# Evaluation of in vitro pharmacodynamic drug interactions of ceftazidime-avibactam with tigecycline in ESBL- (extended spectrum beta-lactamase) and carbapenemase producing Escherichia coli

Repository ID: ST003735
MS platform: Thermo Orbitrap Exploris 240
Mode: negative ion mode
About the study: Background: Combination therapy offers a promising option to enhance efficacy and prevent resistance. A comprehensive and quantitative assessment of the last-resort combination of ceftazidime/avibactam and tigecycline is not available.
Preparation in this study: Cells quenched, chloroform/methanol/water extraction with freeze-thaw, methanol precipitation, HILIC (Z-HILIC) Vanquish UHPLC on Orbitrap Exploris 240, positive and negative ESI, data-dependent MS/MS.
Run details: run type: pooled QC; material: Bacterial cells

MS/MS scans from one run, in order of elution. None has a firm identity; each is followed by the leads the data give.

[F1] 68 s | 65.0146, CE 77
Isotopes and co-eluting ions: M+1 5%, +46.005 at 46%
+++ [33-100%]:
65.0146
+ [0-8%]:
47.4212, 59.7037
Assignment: Ion formula C3HN2-; adduct and structure open. A better scan would help confirm this.

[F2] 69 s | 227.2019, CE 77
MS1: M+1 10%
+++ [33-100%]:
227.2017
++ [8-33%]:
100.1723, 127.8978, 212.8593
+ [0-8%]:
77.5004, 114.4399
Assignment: Ion formula probably C14H27O2-. A better scan would help confirm this.

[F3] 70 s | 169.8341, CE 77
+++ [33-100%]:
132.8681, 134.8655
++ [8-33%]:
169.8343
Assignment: Reads as inorganic or metal-containing ion. A better scan would help confirm this.

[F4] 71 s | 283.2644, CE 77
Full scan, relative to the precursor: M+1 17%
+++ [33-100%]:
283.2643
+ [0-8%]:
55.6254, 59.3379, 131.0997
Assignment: Ion formula probably C18H35O2-. A better scan would help confirm this.

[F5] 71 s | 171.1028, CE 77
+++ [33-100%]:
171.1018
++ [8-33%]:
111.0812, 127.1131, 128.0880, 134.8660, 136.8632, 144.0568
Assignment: Ion formula C9H15O3-; adduct and structure open. A better scan would help confirm this. The spectrum may be mixed.

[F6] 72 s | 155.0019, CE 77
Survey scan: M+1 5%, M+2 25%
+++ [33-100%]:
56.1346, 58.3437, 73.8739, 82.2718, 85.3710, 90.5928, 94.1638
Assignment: Ion formula probably C3H7O5S-. A better scan would help confirm this. Some main peaks are unassigned, so the spectrum may be mixed.

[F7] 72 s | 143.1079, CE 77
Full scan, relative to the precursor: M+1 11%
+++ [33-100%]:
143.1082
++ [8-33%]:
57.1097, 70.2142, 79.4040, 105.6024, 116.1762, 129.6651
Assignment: Ion formula C8H15O2-; adduct and structure open. A better scan would help confirm this.

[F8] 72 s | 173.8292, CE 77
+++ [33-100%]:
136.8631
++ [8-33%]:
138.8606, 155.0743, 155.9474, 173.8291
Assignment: Reads as inorganic or metal-containing ion.

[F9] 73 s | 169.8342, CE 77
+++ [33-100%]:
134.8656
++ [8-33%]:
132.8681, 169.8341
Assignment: Reads as inorganic or metal-containing ion.

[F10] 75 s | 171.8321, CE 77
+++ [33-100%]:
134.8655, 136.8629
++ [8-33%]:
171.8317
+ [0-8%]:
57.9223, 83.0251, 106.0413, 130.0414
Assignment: Reads as inorganic or metal-containing ion. A better scan would help confirm this.

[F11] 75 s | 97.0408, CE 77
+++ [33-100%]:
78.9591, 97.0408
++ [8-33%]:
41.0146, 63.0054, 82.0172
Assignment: C4H5N2O-; most likely C4H6N2O as [M-H]-. No structure assigned.

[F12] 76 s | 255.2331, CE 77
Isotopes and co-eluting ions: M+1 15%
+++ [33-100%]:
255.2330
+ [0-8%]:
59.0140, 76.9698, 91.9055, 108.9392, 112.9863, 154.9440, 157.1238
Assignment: Ion formula probably C16H31O2-. Possibly formed in the source.

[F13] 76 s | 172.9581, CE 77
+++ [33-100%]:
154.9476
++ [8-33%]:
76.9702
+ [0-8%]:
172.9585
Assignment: Ion formula probably C2H5O5S2-. A better scan would help confirm this.
Peak assignments: 76.9702: CHO2S- (CH4O3S lost); 154.9476: C2H3O4S2- (H2O lost); 172.9585: C2H5O5S2- (precursor)

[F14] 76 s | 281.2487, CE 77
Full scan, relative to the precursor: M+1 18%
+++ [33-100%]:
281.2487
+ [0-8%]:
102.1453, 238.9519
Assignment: Ion formula C18H33O2-; adduct and structure open. A better scan would help confirm this.

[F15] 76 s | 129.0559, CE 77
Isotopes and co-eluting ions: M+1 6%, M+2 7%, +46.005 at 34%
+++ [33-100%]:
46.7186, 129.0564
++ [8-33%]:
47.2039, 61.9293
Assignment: Ion formula C6H9O3-; adduct and structure open. A better scan would help confirm this.

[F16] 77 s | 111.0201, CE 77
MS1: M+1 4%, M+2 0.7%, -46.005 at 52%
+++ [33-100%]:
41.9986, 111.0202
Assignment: Ion formula C4H3N2O2-; adduct and structure open. A better scan would help confirm this.
Peak assignments: 41.9986: CNO- (C3H3NO lost); 111.0202: C4H3N2O2- (precursor)

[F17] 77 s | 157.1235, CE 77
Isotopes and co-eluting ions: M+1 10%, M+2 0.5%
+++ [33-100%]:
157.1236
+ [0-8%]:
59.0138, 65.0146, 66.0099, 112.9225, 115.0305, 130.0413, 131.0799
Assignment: C9H17O2-; most likely C9H18O2 as [M-H]-. No structure assigned.

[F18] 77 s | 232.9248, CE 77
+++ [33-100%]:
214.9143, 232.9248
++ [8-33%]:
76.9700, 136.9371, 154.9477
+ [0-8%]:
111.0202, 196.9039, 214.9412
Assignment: Reads as inorganic or metal-containing ion.

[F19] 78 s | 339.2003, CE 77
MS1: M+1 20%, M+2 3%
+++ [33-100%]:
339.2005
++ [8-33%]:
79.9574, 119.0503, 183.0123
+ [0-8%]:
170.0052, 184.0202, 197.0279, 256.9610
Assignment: Likely calcium adduct ion: CaC13H35N2O3S-.

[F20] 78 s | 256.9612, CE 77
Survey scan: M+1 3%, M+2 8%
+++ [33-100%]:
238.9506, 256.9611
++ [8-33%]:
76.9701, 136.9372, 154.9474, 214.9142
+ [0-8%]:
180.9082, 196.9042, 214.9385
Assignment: Reads as inorganic or metal-containing ion.

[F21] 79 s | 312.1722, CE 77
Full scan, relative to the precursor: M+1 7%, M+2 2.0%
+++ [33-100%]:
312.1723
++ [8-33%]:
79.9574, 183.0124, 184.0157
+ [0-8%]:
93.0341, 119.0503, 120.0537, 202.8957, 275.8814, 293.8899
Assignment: C17H27O3S-; most likely C17H28O3S as [M-H]-. No structure assigned. Likely class: Benzene and substituted derivatives. What was isolated is the M+1 isotope of that ion.

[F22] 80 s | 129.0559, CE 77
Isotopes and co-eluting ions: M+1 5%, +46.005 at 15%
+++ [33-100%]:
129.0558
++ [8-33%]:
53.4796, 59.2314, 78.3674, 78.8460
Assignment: Ion formula C6H9O3-; adduct and structure open. A better scan would help confirm this.

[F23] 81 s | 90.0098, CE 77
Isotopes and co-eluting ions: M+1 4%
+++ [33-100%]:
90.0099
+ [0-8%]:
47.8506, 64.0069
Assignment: Ion formula probably C4N3-. A better scan would help confirm this.
Peak assignments: 64.0069: C3N2-•; 90.0099: C4N3- (precursor)
Ranked candidates for C4HN3 [M-H]-: Cyanoform, N#CC(C#N)C#N, p=0.30; 2-(iminomethylidene)propanedinitrile, N#CC(=C=N)C#N, p=0.10; other, p=0.60

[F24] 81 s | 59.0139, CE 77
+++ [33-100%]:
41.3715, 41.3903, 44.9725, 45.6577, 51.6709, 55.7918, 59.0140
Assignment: Ion formula C2H3O2-; adduct and structure open. A better scan would help confirm this. Some main peaks are unassigned, so the spectrum may be mixed.

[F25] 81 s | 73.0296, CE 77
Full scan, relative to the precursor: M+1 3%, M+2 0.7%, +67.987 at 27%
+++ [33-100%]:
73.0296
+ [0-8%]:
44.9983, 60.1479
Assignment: Ion formula C3H5O2-; adduct and structure open. A better scan would help confirm this.
Peak assignments: 44.9983: CHO2- (C2H4 lost); 73.0296: C3H5O2- (precursor)
Ranked candidates: propionate, CCC(=O)O as [M-H]-, p=0.31; Glycerol, OCC(O)CO as [M-H-H2O]-, p=0.05; Hydroxyacetone, CC(=O)CO as [M-H]-, p=0.05; other, p=0.59

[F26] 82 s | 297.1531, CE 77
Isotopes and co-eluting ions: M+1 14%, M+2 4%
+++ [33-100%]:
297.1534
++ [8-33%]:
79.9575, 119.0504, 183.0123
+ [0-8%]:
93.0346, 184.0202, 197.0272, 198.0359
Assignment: [M-H]- of C16H26O3S; a weak lead is 4-decan-3-ylbenzenesulfonic acid, CCCCCCCC(CC)c1ccc(S(=O)(=O)O)cc1 or something close to it. Likely class: Benzene and substituted derivatives.
Peak assignments: 119.0504: C8H7O-; 183.0123: C8H7O3S-; 184.0202: C8H8O3S-•; 197.0272: C9H9O3S-; 297.1534: C16H25O3S- (precursor)
Ranked candidates for C16H26O3S [M-H]-: 4-decan-3-ylbenzenesulfonic acid, CCCCCCCC(CC)c1ccc(S(=O)(=O)O)cc1, p=0.26; 4-decan-5-ylbenzenesulfonic acid, CCCCCC(CCCC)c1ccc(S(=O)(=O)O)cc1, p=0.13; C10-LAS, CCCCCCC(CCC)c1ccc(S(=O)(=O)O)cc1, p=0.10; 4-decan-2-ylbenzenesulfonic acid, CCCCCCCCC(C)c1ccc(S(=O)(=O)O)cc1, p=0.09; other, p=0.42

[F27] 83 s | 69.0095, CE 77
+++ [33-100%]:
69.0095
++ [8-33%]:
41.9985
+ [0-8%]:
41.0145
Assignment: C2HN2O-; most likely C2H2N2O as [M-H]-. No structure assigned.
Peak assignments: 41.9985: CNO- (HCN lost); 69.0095: C2HN2O- (precursor)

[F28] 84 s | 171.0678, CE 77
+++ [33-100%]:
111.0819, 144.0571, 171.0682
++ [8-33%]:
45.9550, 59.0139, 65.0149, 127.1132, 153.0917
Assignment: Ion formula probably C9H7N4-. The spectrum may be mixed.

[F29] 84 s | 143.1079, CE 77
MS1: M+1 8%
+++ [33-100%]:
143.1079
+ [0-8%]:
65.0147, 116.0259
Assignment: C8H15O2-; most likely C8H16O2 as [M-H]-. No structure assigned.

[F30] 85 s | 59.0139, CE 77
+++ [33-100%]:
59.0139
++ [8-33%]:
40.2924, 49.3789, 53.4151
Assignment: Ion formula C2H3O2-; adduct and structure open. A better scan would help confirm this.

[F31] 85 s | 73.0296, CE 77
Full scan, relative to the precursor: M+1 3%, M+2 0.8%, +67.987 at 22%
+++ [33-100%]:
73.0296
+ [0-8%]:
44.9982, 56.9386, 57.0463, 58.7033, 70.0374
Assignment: Ion formula C3H5O2-; adduct and structure open.

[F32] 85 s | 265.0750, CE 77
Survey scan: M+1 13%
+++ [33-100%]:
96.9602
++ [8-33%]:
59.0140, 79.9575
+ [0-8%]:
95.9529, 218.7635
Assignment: Ion formula probably C10H17O6S-.
Peak assignments: 59.0140: C2H3O2-; 96.9602: HO4S-

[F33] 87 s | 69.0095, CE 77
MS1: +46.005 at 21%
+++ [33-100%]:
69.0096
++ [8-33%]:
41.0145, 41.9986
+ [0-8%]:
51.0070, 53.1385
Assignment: C2HN2O-; most likely C2H2N2O as [M-H]-. No structure assigned.
Peak assignments: 41.9986: CNO- (HCN lost); 69.0096: C2HN2O- (precursor)

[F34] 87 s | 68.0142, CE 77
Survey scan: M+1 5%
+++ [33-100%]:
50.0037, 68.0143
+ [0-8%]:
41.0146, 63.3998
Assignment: C3H2NO-; most likely C3H3NO as [M-H]-. No structure assigned.
Peak assignments: 50.0037: C3N- (H2O lost); 68.0143: C3H2NO- (precursor)
